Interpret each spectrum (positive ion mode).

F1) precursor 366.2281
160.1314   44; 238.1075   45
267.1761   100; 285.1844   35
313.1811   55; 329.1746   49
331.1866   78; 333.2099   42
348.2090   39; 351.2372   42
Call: Ion formula C20H32NO5+; adduct and structure open. Eluted at 245 s.

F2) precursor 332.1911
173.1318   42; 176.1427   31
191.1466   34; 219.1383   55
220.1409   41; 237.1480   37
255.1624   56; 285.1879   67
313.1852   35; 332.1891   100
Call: Tentative composition C16H30NO4S+. This scan alone may not settle the call. Eluted at 245 s.

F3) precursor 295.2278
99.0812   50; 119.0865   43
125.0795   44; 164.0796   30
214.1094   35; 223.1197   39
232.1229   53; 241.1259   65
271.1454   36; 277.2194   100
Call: Tentative composition C18H31O3+. Much of the strong signal is not assigned to this ion. Eluted at 248 s.

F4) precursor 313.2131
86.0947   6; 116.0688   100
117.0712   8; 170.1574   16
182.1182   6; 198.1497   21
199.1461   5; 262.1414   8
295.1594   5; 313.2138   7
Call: Ion formula C16H29N2O4+; adduct and structure open. This scan alone may not settle the call. Much of the strong signal is not assigned to this ion. Eluted at 249 s.

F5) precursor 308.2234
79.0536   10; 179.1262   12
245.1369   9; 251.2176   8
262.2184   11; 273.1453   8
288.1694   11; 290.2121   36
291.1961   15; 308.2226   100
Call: Ion C18H30NO3+, likely [M+H]+ of C18H29NO3; structure open. Eluted at 255 s.

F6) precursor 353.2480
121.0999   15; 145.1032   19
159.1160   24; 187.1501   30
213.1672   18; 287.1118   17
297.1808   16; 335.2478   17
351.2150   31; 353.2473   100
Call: Tentative composition C24H33O2+. May be an in-source fragment. Much of the strong signal is not assigned to this ion. Eluted at 258 s.

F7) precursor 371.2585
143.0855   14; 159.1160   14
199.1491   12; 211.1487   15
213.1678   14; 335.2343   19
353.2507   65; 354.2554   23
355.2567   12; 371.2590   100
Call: Ion formula C24H35O3+; adduct and structure open. May be an in-source fragment. Eluted at 258 s.

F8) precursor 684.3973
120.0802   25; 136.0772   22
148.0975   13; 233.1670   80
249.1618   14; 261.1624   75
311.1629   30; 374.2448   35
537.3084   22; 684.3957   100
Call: Ion C36H54N5O8+, likely [M+H]+ of C36H53N5O8; structure open. (p = 0.96). Eluted at 259 s.
Peak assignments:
  684.3957 C36H54N5O8+ precursor
  537.3084 C30H41N4O5+
  374.2448 C21H32N3O3+
  148.0975 C6H14NO3+
  120.0802 C8H10N+

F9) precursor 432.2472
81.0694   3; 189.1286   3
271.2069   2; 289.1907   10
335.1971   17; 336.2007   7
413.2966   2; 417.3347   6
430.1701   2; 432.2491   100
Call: Ion C21H35N3NaO5+, likely [M+Na]+ of C21H35N3O5; structure open. This ion alone may not settle the call. (p = 0.78). Eluted at 263 s.
Peak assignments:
  432.2491 C21H35N3NaO5+ precursor
  335.1971 C18H27N2O4+ (C3H8NNaO lost)
  289.1907 C17H25N2O2+
  271.2069 C19H27O+
  189.1286 C13H17O+
  81.0694 C6H9+

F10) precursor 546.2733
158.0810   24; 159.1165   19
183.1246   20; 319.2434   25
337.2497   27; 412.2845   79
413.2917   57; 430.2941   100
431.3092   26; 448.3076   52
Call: Tentative composition C26H44NO9S+. Likely class: Steroids and steroid derivatives. (p = 0.59). Eluted at 263 s.
Peak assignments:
  448.3076 C26H42NO5+ (H2O4S lost)
  413.2917 C23H41O6+
  412.2845 C23H40O6+•
  319.2434 C24H31+
  159.1165 C12H15+
  158.0810 C7H12NO3+
Candidates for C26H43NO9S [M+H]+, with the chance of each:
  14% CC(CCC(=O)NCC(=O)O)C1CCC2C3C(OS(=O)(=O)O)CC4CC(O)CCC4(C)C3CC(O)C12C
  10% CC(CCC(=O)NCC(=O)O)C1CCC2C3C(O)CC4CC(OS(=O)(=O)O)CCC4(C)C3CC(O)C12C
  76% other

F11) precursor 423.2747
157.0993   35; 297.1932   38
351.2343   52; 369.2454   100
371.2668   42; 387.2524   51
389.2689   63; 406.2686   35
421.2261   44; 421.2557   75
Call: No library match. No confident formula. Precursor loses 2 H2O to 387.2524. Eluted at 265 s.

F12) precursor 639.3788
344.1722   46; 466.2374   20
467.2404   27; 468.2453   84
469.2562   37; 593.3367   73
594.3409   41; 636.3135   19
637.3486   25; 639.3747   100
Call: Tentative composition C35H51N4O7+. This scan alone may not settle the call. (p = 0.64). Eluted at 267 s.
Peak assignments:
  639.3747 C35H51N4O7+ precursor
  593.3367 C33H45N4O6+ (C2H6O lost)
  469.2562 C26H35N3O5+•
  467.2404 C26H33N3O5+•
  466.2374 C28H34O6+•
  344.1722 C16H26NO7+

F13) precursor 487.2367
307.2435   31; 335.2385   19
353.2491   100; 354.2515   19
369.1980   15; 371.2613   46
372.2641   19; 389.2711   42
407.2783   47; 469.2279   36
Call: Tentative composition C24H39O8S+. This scan alone may not settle the call. Eluted at 268 s.

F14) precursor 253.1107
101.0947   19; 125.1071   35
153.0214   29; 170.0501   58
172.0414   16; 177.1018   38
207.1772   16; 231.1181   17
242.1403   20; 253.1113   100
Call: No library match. No confident formula. Low-mass fragments fit 125.1071 C7H13N2+. Eluted at 268 s.

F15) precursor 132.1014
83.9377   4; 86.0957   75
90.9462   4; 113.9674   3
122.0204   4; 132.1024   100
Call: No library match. No confident formula. Precursor loses CH2O2 to 86.0957. Low-mass fragments fit 86.0957 C5H12N+. Possible markers: 86.0957 (leucine or isoleucine immonium). Eluted at 269 s.

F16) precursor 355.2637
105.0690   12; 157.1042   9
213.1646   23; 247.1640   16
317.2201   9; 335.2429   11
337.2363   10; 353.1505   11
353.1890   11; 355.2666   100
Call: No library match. No confident formula. Eluted at 269 s.

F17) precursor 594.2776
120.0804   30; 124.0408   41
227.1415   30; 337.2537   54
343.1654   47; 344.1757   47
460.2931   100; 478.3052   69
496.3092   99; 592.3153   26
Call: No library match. No confident formula. Low-mass fragments fit 120.0804 C8H10N+. Possible markers: 120.0804 (phenylalanine immonium). Eluted at 270 s.

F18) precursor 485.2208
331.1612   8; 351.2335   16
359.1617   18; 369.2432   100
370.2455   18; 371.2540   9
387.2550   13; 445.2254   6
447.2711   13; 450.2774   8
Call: Ion formula C24H37O8S+; adduct and structure open. This scan alone may not settle the call. Eluted at 272 s.

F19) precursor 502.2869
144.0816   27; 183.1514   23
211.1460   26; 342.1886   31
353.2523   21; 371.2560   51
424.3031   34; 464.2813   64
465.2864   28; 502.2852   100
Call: Tentative composition C26H40N5O3S+. This scan alone may not settle the call. (p = 0.69). Eluted at 273 s.
Peak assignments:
  371.2560 C22H33N3O2+•
  353.2523 C21H37O2S+
  342.1886 C21H28NOS+
  144.0816 C10H10N+

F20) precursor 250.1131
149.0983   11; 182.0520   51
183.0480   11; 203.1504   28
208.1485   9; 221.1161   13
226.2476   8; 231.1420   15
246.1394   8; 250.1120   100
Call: Tentative composition C11H16N5S+. This scan alone may not settle the call. Much of the strong signal is not assigned to this ion. Eluted at 274 s.

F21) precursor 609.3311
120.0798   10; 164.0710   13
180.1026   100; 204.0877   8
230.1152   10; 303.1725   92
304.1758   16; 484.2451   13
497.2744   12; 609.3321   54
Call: Ion C33H45N4O7+, likely [M+H]+ of C33H44N4O7; structure open. (p = 0.82). Eluted at 276 s.
Peak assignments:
  609.3321 C33H45N4O7+ precursor
  497.2744 C27H37N4O5+
  484.2451 C26H34N3O6+
  303.1725 C20H21N3+•
  204.0877 C8H14NO5+
  180.1026 C10H14NO2+
  164.0710 C9H10NO2+
Candidates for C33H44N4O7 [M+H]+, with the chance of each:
  30% CCC1=C(C)C(Cc2[nH]c(Cc3[nH]c(CC4NC(=O)C(C)=C4CCO)c(C)c3CCC(=O)O)c(CCC(=O)O)c2C)NC1=O
  4% CC=C1C(=O)NC(Cc2[nH]c(Cc3[nH]c(=CC4NC(=O)C(C)C4CC)c(=CO)c3CCC(=O)O)c(CCC(=O)O)c2C)C1C
  4% CCC1C(=O)NC(Cc2[nH]c(Cc3[nH]c(C=C4NC(=O)C(C)C4CC)c(C)c3CCC(=O)O)c(CCC(=O)O)c2C)C1=CO
  62% other

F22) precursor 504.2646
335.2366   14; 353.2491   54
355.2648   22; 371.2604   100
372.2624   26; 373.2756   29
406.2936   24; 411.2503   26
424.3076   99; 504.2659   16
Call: Tentative composition C24H42NO8S+. This scan alone may not settle the call. (p = 0.81). Eluted at 276 s.
Peak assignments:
  504.2659 C24H42NO8S+ precursor
  424.3076 C24H42NO5+ (SO3 lost)
  373.2756 C21H41O3S+
  371.2604 C21H39O3S+

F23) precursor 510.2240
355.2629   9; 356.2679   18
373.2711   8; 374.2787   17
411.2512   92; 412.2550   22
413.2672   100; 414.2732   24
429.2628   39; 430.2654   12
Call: Tentative composition C24H38NaO8S+. What was isolated is the M+1 isotope of that ion. (p = 0.82). Eluted at 277 s.

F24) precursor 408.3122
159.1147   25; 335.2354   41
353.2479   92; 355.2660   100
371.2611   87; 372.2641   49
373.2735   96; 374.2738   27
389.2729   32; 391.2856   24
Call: Ion formula C24H42NO4+; adduct and structure open. Much of the strong signal is not assigned to this ion. Eluted at 283 s.

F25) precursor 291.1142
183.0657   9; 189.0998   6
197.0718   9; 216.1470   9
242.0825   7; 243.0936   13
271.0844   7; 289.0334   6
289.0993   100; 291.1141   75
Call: Tentative composition C18H15N2O2+. This scan alone may not settle the call. Eluted at 285 s.

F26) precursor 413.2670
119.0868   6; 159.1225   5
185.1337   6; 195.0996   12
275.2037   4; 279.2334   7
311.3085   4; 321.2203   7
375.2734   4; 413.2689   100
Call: Tentative composition C24H38NaO4+. Eluted at 286 s.

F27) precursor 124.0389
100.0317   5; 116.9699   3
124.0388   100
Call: Tentative composition C6H6NO2+. This scan alone may not settle the call. Eluted at 288 s.

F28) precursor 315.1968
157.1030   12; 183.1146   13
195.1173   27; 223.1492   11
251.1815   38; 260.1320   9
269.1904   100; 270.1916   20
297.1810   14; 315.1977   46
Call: Ion formula C20H27O3+; adduct and structure open. This scan alone may not settle the call. (p = 0.97). Eluted at 291 s.
Peak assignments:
  315.1977 C20H27O3+ precursor
  269.1904 C19H25O+ (CH2O2 lost)
  223.1492 C17H19+ (C3H8O3 lost)
  195.1173 C15H15+

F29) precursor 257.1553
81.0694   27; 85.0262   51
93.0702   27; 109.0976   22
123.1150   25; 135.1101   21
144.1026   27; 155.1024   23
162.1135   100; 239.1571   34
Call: Tentative composition C17H21O2+. This scan alone may not settle the call. Much of the strong signal is not assigned to this ion. Eluted at 292 s.

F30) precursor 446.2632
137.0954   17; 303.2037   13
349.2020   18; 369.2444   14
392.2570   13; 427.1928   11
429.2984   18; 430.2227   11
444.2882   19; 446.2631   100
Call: Ion formula C22H37N3NaO5+; adduct and structure open. This ion alone may not settle the call. Eluted at 292 s.

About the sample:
Organism: Mus musculus
Mass spectrometer: maXis
Preparation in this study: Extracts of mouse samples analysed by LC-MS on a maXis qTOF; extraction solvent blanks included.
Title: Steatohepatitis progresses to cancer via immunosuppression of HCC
